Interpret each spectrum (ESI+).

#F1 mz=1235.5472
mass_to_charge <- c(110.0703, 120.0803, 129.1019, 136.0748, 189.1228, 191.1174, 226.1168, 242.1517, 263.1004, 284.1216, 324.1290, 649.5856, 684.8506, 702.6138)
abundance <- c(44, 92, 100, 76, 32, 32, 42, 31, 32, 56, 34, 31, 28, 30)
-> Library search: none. No confident formula. Fragments with one fitting formula: 110.0703 C5H8N3+. It comes off at 6.9 min.

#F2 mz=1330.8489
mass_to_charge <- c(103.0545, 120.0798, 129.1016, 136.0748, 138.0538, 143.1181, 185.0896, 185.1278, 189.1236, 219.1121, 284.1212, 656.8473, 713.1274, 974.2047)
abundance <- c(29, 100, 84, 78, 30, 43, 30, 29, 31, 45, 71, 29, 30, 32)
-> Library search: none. No confident formula. Fragments with one fitting formula: 143.1181 C7H15N2O+, 103.0545 C8H7+. It comes off at 6.9 min.

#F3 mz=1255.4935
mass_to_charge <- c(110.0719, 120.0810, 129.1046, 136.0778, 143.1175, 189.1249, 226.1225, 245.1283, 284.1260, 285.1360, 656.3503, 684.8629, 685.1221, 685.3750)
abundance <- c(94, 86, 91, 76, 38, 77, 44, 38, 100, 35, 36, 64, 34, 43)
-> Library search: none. No confident formula. It comes off at 6.9 min.

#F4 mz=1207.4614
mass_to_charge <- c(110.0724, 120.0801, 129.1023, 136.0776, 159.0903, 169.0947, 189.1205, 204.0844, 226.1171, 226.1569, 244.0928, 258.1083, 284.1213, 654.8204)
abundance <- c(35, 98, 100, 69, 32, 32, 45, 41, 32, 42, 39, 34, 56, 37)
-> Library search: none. No confident formula. It comes off at 7.1 min.

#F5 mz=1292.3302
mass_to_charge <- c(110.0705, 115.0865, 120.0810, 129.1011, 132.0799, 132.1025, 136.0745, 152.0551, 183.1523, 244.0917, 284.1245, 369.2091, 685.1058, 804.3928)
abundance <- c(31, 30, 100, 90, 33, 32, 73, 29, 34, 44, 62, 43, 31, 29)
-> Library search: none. No confident formula. Fragments with one fitting formula: 132.1025 C6H14NO2+, 132.0799 C9H10N+, 115.0865 C5H11N2O+, 110.0705 C5H8N3+. It comes off at 7.1 min.

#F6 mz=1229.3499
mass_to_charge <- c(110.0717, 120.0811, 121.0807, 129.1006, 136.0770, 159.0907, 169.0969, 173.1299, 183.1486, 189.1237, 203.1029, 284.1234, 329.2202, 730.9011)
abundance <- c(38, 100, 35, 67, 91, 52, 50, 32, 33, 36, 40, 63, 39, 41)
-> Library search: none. No confident formula. Fragments with one fitting formula: 159.0907 C10H11N2+. It comes off at 7.1 min.

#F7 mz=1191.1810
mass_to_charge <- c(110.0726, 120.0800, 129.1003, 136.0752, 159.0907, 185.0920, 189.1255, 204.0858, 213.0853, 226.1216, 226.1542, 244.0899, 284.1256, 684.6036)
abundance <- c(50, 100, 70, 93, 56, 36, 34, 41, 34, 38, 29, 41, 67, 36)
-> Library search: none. No confident formula. Fragments with one fitting formula: 159.0907 C10H11N2+. It comes off at 7.1 min.

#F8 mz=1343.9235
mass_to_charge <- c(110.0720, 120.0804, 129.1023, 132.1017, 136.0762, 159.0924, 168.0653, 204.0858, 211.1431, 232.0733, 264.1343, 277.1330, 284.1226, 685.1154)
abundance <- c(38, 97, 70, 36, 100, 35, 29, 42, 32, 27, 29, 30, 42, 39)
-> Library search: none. No confident formula. Fragments with one fitting formula: 136.0762 C8H10NO+. It comes off at 7.1 min.

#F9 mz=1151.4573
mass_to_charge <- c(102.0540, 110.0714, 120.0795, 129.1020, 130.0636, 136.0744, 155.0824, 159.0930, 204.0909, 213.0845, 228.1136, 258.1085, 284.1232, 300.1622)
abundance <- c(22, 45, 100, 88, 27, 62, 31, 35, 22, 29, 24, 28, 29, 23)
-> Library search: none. No confident formula. Fragments with one fitting formula: 102.0540 C4H8NO2+. It comes off at 7.1 min.

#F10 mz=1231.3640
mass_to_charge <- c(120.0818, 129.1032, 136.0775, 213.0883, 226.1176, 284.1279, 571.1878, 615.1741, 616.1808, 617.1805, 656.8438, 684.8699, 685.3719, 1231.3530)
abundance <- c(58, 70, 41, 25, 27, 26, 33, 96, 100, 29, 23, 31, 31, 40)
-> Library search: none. No confident formula. It comes off at 7.2 min.

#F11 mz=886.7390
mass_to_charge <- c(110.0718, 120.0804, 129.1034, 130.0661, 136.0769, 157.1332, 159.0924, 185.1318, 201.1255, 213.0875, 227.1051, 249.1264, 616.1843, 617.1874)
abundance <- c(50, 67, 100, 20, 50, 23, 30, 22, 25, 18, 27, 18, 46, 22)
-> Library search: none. No confident formula. It comes off at 7.2 min.

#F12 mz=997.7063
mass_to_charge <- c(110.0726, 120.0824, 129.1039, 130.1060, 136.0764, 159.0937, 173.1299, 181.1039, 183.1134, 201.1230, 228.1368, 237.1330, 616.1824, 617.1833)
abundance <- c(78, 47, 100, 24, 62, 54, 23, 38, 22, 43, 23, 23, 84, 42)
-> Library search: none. No confident formula. Fragments with one fitting formula: 136.0764 C8H10NO+. It comes off at 7.2 min.

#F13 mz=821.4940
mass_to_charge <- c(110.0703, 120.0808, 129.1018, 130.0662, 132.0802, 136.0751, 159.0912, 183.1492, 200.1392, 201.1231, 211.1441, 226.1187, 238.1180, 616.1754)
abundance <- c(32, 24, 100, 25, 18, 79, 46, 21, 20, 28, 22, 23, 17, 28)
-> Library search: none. No confident formula. Fragments with one fitting formula: 159.0912 C10H11N2+, 132.0802 C9H10N+, 110.0703 C5H8N3+. It comes off at 7.2 min.

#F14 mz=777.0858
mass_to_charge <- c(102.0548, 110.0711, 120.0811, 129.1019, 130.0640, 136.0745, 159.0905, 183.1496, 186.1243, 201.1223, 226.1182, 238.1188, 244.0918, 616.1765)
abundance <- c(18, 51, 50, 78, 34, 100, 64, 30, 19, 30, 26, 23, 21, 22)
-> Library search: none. No confident formula. Fragments with one fitting formula: 102.0548 C4H8NO2+. It comes off at 7.2 min.

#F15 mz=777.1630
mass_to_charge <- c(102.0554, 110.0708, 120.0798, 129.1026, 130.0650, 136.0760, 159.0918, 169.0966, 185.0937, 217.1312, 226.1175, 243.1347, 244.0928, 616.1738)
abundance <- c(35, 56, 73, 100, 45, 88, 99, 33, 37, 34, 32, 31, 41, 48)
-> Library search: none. No confident formula. Fragments with one fitting formula: 136.0760 C8H10NO+, 130.0650 C9H8N+, 102.0554 C4H8NO2+. It comes off at 7.2 min.

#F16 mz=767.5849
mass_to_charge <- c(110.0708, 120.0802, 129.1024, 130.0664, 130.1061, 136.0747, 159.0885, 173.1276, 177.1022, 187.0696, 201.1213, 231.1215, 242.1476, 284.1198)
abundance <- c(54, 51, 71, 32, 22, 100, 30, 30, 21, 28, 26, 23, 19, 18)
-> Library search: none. No confident formula. It comes off at 7.4 min.

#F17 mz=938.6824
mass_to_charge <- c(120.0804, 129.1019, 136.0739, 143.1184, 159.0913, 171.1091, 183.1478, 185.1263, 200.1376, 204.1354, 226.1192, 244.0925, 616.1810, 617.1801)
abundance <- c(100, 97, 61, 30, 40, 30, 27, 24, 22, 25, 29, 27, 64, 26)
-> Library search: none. No confident formula. Fragments with one fitting formula: 159.0913 C10H11N2+, 143.1184 C7H15N2O+. It comes off at 7.5 min.

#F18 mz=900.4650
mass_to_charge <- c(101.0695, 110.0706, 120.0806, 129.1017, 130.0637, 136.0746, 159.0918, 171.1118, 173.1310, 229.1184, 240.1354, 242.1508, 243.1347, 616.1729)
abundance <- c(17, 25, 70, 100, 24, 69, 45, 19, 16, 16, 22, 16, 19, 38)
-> Best ion formula, uncertain: C51H62N7O8+. It comes off at 7.6 min.
Peaks: m/z 110.0706 C5H8N3+; m/z 130.0637 C9H8N+; m/z 136.0746 C8H10NO+; m/z 159.0918 C10H11N2+; m/z 171.1118 C8H15N2O2+; m/z 173.1310 C13H17+; m/z 616.1729 C35H26N3O8+

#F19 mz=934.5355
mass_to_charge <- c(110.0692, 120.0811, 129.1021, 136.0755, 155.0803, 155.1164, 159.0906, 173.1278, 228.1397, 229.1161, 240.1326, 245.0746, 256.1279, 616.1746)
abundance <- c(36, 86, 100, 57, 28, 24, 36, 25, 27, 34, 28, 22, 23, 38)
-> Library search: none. No confident formula. Fragments with one fitting formula: 159.0906 C10H11N2+. It comes off at 7.6 min.

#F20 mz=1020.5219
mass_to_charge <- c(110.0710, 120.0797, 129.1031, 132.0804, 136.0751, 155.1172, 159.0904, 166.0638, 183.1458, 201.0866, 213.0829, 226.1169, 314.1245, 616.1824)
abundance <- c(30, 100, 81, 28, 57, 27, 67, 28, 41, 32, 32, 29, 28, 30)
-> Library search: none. No confident formula. Fragments with one fitting formula: 132.0804 C9H10N+. It comes off at 7.6 min.

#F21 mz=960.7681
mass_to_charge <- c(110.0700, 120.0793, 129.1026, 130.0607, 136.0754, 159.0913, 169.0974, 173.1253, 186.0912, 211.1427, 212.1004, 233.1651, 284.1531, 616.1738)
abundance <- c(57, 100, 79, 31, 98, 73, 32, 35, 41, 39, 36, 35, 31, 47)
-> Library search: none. No confident formula. Fragments with one fitting formula: 159.0913 C10H11N2+. It comes off at 7.6 min.

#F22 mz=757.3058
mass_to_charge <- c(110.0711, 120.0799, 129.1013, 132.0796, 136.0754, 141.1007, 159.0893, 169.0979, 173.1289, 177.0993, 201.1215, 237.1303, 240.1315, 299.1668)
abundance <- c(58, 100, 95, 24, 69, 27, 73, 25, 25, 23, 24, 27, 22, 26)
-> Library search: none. No confident formula. It comes off at 7.7 min.

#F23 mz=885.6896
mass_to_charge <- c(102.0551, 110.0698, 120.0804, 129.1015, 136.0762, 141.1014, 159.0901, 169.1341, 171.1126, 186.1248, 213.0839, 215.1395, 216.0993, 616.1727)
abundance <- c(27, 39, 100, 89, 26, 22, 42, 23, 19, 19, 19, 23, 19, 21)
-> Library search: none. No confident formula. Fragments with one fitting formula: 169.1341 C9H17N2O+, 136.0762 C8H10NO+, 102.0551 C4H8NO2+. It comes off at 7.7 min.

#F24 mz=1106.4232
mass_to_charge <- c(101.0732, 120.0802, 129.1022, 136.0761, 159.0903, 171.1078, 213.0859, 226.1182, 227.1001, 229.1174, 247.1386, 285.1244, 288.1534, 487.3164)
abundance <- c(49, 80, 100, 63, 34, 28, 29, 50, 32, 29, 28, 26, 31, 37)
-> Tentatively Argipressin, NC(=O)CCC1NC(=O)C(Cc2ccccc2)NC(=O)C(Cc2ccc(O)cc2)NC(=O)C(N)CSSCC(C(=O)N2CCCC2C(=O)NC(CCCN=C(N)N)C(=O)NCC(N)=O)NC(=O)C(CC(N)=O)NC1=O or a related isomer (C46H65N15O12S2, [M+Na]+). Likely class: Carboxylic acids and derivatives. It comes off at 7.7 min.
Structure candidates for C46H65N15O12S2 [M+Na]+, most likely first: 0.58 Argipressin, NC(=O)CCC1NC(=O)C(Cc2ccccc2)NC(=O)C(Cc2ccc(O)cc2)NC(=O)C(N)CSSCC(C(=O)N2CCCC2C(=O)NC(CCCN=C(N)N)C(=O)NCC(N)=O)NC(=O)C(CC(N)=O)NC1=O; 0.42 none of these
Peaks: m/z 136.0761 C8H10NO+; m/z 159.0903 C10H11N2+

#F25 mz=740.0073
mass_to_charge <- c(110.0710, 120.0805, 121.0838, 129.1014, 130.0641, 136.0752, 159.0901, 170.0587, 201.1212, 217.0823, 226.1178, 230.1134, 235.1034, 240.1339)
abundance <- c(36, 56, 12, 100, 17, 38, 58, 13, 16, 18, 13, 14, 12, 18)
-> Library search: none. No confident formula. Fragments with one fitting formula: 130.0641 C9H8N+. It comes off at 7.9 min.

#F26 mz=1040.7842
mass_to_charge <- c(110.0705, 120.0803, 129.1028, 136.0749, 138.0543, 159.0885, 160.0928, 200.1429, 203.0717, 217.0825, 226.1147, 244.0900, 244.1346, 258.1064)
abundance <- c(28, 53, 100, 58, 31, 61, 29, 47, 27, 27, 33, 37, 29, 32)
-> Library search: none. No confident formula. Fragments with one fitting formula: 110.0705 C5H8N3+. It comes off at 7.9 min.

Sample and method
Species: Homo sapiens
Acquired on: maXis
Material: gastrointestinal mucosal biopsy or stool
Method: aqueous extract, maXis
Project: Human dataset
Keywords: Human, Gastrointestinal tract
MassIVE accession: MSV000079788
